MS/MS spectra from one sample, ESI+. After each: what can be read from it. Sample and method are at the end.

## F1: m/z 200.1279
55.0547 (9, C4H7+), 55.9349 (6), 83.0856 (20, C6H11+), 88.9686 (5), 125.0026 (5), 126.0913 (100, C7H12NO+ loss of C3H6O2), 128.9507 (31), 131.9743 (9), 135.9452 (11), 146.9613 (18), 153.9557 (7), 158.9612 (9), 159.9690 (4), 200.1280 (42, C10H18NO3+ precursor)
ID: C10H18NO3+; most likely C10H17NO3 as [M+H]+. No structure assigned. Confidence 0.84. Retention 3.3 min.

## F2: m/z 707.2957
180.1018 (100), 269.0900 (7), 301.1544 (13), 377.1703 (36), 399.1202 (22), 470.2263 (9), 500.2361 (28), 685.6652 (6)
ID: Tentative formulas, best first: C41H43N2O9+ (93% of fragment height). Retention 3.4 min.

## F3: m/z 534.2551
60.0448 (6, C2H6NO+), 86.0965 (100, C5H12N+), 120.0807 (60, C8H10N+), 122.0711 (6, C6H8N3+), 143.1186 (6, C7H15N2O+), 171.1127 (5, C8H15N2O2+), 177.1028 (4, C10H13N2O+), 183.1131 (5, C9H15N2O2+), 189.0869 (9, C7H13N2O4+), 199.0714 (7, C8H11N2O4+), 205.0969 (20, C11H13N2O2+), 217.0820 (25, C8H13N2O5+), 218.9065 (4), 240.1335 (6, C11H18N3O3+), 277.0522 (4), 285.1438 (7, C13H21N2O5+), 305.9592 (5), 437.3030 (7)
ID: Tentative composition C25H36N5O8+. Confidence 0.73. Retention 3.5 min.

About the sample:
Species: Mus musculus
Mass spectrometer: Q Exactive
Preparation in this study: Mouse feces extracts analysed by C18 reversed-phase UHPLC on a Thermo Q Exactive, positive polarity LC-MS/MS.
Run details: material: feces; medium: high-fat diet; genotype: wild type
Project: SEED - Fpr1
MassIVE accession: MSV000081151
